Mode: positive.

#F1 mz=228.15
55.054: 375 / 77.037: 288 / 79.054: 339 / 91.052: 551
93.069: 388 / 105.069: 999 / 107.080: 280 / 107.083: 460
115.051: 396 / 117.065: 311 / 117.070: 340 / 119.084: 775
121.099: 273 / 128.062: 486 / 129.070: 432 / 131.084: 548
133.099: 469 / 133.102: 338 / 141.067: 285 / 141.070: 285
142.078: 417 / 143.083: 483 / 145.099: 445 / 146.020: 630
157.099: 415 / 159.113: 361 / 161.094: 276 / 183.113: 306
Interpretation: Small ions: 141.070 C11H9+, 129.070 C10H9+, 117.070 C9H9+, 55.054 C4H7+. It comes off at 1277 s.

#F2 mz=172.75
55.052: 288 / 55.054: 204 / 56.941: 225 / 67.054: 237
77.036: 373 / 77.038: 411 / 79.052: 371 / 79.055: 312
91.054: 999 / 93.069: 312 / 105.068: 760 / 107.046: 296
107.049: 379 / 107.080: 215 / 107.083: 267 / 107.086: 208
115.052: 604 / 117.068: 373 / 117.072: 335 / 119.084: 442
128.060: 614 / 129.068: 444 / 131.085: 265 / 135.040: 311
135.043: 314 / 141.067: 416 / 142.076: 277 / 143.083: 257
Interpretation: No confident match or formula. It comes off at 1278 s.

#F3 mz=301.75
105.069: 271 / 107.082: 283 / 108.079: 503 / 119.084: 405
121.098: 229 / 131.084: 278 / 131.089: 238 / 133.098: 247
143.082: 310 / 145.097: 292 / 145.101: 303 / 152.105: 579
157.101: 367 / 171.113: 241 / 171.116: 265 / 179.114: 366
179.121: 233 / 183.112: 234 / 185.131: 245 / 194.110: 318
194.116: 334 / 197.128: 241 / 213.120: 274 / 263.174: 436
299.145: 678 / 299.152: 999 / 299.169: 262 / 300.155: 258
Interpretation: No confident match or formula. It comes off at 1278 s.

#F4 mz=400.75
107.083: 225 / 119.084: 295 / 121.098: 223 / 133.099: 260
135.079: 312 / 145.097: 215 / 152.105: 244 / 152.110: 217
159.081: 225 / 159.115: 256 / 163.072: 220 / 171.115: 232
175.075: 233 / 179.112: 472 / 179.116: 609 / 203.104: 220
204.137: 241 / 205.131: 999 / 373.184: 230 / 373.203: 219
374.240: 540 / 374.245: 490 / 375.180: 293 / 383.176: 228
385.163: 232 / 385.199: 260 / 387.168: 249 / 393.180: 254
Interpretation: Small ions: 121.098 C4H13N2O2+. It comes off at 1278 s.

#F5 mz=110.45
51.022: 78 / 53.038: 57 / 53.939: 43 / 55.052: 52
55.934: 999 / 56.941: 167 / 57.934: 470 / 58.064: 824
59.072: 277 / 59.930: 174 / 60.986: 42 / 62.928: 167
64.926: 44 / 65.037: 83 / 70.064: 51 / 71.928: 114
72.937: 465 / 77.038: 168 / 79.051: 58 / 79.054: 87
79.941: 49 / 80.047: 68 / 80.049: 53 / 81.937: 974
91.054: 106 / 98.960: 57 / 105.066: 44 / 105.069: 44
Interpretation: No confident match or formula. It comes off at 1278 s.

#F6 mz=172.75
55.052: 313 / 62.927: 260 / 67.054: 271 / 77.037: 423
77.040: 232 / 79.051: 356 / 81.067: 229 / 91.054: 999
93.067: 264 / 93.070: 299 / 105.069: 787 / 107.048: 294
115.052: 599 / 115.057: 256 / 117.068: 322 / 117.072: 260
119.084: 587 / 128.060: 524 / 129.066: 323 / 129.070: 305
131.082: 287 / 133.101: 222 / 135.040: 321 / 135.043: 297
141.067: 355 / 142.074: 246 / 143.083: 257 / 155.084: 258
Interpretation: Unknown. It comes off at 1278 s.

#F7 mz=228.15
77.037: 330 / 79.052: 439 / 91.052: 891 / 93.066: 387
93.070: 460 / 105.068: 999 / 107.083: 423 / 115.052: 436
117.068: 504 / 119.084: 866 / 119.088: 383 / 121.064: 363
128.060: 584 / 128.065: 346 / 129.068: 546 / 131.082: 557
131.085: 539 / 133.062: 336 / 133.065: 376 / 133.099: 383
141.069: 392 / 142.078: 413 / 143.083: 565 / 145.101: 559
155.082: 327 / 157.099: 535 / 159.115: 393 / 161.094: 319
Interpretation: Small ions: 131.085 C10H11+, 93.070 C7H9+. It comes off at 1278 s.

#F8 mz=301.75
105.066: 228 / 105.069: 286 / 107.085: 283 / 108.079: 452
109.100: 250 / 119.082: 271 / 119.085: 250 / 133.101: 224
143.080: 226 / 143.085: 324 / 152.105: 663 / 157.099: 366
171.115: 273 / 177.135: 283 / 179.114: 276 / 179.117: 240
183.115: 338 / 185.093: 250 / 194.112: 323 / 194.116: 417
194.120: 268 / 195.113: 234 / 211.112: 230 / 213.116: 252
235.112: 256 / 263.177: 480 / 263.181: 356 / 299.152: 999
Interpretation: Unknown. It comes off at 1279 s.

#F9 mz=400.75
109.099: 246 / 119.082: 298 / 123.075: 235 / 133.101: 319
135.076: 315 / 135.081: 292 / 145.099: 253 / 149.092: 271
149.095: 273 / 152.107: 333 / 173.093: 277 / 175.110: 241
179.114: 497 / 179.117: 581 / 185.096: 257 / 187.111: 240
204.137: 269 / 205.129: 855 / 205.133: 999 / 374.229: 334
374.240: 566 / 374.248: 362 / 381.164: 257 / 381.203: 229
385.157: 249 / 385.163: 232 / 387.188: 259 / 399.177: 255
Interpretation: Small ions: 173.093 C7H13N2O3+, 135.081 C9H11O+. It comes off at 1279 s.

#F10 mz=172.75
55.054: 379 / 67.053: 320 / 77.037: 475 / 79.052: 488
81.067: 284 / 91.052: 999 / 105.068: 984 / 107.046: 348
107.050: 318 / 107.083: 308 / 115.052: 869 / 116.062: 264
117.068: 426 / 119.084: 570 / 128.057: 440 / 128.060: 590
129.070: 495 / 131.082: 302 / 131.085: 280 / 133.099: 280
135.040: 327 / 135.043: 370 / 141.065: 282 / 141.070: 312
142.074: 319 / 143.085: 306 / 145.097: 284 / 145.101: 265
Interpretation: Unknown. It comes off at 1279 s.

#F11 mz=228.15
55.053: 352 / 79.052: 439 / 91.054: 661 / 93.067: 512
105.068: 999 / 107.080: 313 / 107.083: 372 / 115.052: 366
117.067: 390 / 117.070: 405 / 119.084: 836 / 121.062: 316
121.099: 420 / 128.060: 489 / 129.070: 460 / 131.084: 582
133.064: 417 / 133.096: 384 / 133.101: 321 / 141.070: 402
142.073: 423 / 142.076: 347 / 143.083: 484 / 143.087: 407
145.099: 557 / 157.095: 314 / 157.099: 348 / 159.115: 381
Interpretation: Small ions: 141.070 C11H9+, 129.070 C10H9+, 117.070 C9H9+. It comes off at 1279 s.

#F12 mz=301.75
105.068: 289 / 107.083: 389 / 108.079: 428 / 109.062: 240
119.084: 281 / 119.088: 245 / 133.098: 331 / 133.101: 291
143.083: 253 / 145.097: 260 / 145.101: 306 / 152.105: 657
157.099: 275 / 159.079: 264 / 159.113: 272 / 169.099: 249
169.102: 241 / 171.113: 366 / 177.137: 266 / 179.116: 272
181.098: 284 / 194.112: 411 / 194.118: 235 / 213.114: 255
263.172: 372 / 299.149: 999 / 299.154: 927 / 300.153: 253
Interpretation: No annotation. It comes off at 1279 s.

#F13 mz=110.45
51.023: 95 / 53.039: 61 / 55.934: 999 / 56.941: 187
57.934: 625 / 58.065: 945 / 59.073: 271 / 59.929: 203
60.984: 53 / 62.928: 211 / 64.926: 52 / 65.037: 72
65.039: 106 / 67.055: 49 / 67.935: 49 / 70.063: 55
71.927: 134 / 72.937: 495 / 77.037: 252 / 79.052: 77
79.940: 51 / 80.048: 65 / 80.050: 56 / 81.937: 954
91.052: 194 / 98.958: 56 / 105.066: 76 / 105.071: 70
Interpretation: No annotation. It comes off at 1280 s.

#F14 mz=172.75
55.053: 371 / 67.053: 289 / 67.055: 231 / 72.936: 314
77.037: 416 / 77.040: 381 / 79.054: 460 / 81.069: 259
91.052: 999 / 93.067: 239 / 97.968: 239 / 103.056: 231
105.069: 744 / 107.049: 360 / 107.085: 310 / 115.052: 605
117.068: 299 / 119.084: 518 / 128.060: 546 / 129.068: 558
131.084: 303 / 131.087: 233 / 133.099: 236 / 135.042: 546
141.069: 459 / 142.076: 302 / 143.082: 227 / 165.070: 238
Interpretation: No confident match or formula. It comes off at 1280 s.

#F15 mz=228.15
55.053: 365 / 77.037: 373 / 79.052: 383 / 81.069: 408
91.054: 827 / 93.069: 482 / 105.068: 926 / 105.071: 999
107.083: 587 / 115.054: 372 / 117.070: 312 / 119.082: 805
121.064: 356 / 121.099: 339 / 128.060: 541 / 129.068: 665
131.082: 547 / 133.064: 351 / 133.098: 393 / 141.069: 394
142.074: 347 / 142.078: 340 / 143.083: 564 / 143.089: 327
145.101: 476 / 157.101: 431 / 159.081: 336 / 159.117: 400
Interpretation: Small ions: 159.117 C12H15+, 117.070 C9H9+, 115.054 C9H7+. It comes off at 1280 s.

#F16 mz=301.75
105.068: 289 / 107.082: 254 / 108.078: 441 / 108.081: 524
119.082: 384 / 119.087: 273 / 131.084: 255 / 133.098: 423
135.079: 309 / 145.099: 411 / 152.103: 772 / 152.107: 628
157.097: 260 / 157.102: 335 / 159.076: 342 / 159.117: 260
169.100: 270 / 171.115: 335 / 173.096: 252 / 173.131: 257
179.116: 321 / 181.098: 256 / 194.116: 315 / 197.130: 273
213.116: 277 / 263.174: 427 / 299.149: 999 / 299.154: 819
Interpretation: Unassigned. It comes off at 1280 s.

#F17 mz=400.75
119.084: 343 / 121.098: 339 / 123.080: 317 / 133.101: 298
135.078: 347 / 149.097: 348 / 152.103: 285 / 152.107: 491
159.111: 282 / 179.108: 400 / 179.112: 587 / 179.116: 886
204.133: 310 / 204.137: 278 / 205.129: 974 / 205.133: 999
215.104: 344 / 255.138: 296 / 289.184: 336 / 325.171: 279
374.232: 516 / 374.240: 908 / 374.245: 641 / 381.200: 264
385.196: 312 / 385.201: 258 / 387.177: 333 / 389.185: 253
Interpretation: Small ions: 121.098 C4H13N2O2+. It comes off at 1280 s.

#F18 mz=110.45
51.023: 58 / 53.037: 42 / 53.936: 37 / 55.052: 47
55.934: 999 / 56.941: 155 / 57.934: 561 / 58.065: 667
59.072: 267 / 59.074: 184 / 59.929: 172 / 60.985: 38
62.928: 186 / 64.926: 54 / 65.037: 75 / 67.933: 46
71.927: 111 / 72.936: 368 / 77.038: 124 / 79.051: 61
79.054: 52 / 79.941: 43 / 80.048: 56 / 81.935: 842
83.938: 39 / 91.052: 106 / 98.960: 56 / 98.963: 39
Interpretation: No annotation. It comes off at 1280 s.

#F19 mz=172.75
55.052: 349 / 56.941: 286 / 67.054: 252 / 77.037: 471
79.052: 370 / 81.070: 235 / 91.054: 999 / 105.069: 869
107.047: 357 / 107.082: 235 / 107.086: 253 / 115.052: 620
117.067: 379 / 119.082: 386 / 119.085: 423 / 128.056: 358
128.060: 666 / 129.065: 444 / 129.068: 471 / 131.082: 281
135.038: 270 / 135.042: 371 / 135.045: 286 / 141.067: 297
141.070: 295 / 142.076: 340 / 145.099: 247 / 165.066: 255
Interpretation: Unknown. It comes off at 1280 s.

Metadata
Source given for the study: Water
Preparation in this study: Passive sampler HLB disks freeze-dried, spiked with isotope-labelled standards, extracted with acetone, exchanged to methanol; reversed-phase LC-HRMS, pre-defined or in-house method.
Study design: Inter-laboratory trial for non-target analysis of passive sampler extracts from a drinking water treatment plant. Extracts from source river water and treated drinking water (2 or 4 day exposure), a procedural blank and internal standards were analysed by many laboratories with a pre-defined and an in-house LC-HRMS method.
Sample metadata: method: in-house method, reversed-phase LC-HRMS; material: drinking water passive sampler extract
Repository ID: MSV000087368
